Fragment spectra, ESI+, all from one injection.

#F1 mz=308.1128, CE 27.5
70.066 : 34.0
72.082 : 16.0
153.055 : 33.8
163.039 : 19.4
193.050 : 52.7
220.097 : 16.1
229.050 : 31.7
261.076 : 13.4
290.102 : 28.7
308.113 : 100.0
Ion C15H18NO6+, likely [M+H]+ of C15H17NO6; structure open.
Peak formulas, by exact mass: 70.066 = C4H8N+ | 72.082 = C4H10N+ | 153.055 = C8H9O3+ | 163.039 = C9H7O3+ | 193.050 = C10H9O4+ | 220.097 = C12H14NO3+ | 229.050 = C13H9O4+ | 261.076 = C14H13O5+ | 290.102 = C15H16NO5+ | 308.113 = precursor

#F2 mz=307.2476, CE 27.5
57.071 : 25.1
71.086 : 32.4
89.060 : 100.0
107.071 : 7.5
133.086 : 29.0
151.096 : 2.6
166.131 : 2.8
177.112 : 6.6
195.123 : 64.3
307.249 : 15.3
Likely CCCCCCCCOCCOCCOCCOCCO (C16H34O5, [M+H]+). Likely class: Organooxygen compounds.
Peak formulas, by exact mass: 57.071 = C4H9+ (piece *CCCC) | 71.086 = C5H11+ (piece *CCCCC) | 89.060 = C4H9O2+ (piece *CCOCCO) | 107.071 = C4H11O3+ (piece *OCCOCCO) | 133.086 = C6H13O3+ (piece *CCOCCOCCO) | 177.112 = C8H17O4+ (piece *CCOCCOCCOCCO) | 195.123 = C8H19O5+ (piece *OCCOCCOCCOCCO) | 307.249 = precursor
Possible structures for C16H34O5 [M+H]+ (probability): 0.82 CCCCCCCCOCCOCCOCCOCCO | 0.18 none of these

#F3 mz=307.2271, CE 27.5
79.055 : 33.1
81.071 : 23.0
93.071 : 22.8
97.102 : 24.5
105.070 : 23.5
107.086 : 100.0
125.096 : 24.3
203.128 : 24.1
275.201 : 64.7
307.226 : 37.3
Tentatively the lipid FA 18:4;O methyl ester (C19H30O3, [M+H]+).
Peak formulas, by exact mass: 79.055 = C6H7+ | 81.071 = C6H9+ | 93.071 = C7H9+ | 97.102 = C7H13+ | 105.070 = C8H9+ | 107.086 = C8H11+ | 125.096 = C8H13O+ | 275.201 = C18H27O2+ | 307.226 = precursor

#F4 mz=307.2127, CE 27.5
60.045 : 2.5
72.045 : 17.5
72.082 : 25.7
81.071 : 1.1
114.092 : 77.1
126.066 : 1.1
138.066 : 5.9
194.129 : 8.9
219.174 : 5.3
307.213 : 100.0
Tentative composition C16H27N4O2+.
Peak formulas, by exact mass: 72.045 = C3H6NO+ | 72.082 = C4H10N+ | 114.092 = C6H12NO+ | 138.066 = C6H8N3O+ | 194.129 = C10H16N3O+ | 307.213 = precursor

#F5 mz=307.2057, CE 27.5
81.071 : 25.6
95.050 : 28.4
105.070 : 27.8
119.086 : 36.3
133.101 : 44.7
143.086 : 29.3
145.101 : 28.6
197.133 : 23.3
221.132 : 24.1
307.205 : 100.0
Tentative composition C22H27O+.
Peak formulas, by exact mass: 81.071 = C6H9+ | 95.050 = C6H7O+ | 105.070 = C8H9+ | 119.086 = C9H11+ | 133.101 = C10H13+ | 143.086 = C11H11+ | 145.101 = C11H13+ | 197.133 = C15H17+ | 221.132 = C17H17+ | 307.205 = precursor

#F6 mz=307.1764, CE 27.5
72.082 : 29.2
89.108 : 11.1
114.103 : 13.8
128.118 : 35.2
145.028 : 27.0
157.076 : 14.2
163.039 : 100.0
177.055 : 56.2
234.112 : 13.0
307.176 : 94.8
Tentatively Feruloyl agmatine, COc1cc(C=CC(=O)NCCCCNC(=N)N)ccc1O or a related isomer (C15H22N4O3, [M+H]+).
Peak formulas, by exact mass: 72.082 = C4H10N+ | 89.108 = C4H13N2+ | 114.103 = C5H12N3+ | 128.118 = C6H14N3+ | 145.028 = C9H5O2+ | 157.076 = C10H9N2+ | 163.039 = C9H7O3+ | 177.055 = C10H9O3+ | 234.112 = C13H16NO3+ | 307.176 = precursor
Possible structures for C15H22N4O3 [M+H]+ (probability): 0.26 Feruloyl agmatine, COc1cc(C=CC(=O)NCCCCNC(=N)N)ccc1O | 0.74 none of these

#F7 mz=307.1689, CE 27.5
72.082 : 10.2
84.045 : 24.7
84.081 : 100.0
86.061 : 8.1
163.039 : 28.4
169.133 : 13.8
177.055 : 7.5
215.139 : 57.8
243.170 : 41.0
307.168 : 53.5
Formula candidates: C13H27N2O4S+ (score 0.56, explains 86%). If right, neutral C13H26N2O4S, [M+H]+. Assuming C13H27N2O4S+: main product ions: 243.170 C12H23N2O3+, 215.139 C10H19N2O3+, 169.133 C9H17N2O+, 163.039 C9H7O3+, 86.061 C4H8NO+, 84.081 C5H10N+, 84.045 C4H6NO+, 72.082 C4H10N+. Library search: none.

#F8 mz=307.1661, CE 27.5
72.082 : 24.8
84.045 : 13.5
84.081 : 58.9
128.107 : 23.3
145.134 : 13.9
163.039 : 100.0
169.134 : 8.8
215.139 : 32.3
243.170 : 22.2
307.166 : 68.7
Small ions: 169.134 C9H17N2O+, 145.134 C7H17N2O+, 128.107 C7H14NO+, 84.081 C5H10N+, 84.045 C4H6NO+. Commonly read as 84.081 (lysine or pipecolate immonium), though other structures fit. Formula candidates: C16H23N2O4+ (score 0.20, explains 91%). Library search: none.

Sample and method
Organism listed for the study: Selaginella moellendorffii
Mass spectrometer: Q Exactive
Project: Reference metabolome of Selaginella moellendorffii, several tissues, redundant spectra removed
